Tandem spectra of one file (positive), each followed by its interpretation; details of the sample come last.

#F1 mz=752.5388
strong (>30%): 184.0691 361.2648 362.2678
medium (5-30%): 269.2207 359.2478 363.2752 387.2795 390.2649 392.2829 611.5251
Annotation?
Unknown. RT = 12.5 min

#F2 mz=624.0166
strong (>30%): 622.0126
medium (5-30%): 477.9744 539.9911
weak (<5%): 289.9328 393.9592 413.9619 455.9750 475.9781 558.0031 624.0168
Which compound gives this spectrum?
Likely inorganic or metal-containing ion. RT = 12.6 min

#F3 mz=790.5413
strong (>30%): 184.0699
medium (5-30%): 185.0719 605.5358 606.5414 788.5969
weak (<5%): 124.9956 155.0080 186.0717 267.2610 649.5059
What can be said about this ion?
Best ion formula, uncertain: C45H77NO8P+. This scan alone may not settle the call. RT = 12.7 min

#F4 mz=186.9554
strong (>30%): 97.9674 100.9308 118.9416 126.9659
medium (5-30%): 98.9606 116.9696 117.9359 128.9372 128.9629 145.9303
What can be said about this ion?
Likely inorganic or metal-containing ion. This scan alone may not settle the call. RT = 16.7 min

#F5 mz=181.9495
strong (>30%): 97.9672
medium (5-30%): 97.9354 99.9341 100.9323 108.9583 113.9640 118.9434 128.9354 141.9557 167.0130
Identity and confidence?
Likely inorganic or metal-containing ion. This scan alone may not settle the call. RT = 16.7 min

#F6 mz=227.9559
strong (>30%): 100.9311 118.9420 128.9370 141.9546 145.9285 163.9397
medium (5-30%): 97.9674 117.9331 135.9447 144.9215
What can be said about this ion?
Precursor loses CH2O2 + H2O to 163.9397, C3H2O3 to 141.9546. RT = 17.0 min

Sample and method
Organism or sample type: Homo sapiens
Acquired on: maXis
This injection: method: organic extract, maXis; material: gastrointestinal mucosal biopsy or stool
Project: Human dataset
Keywords: Human, Gastrointestinal tract
Repository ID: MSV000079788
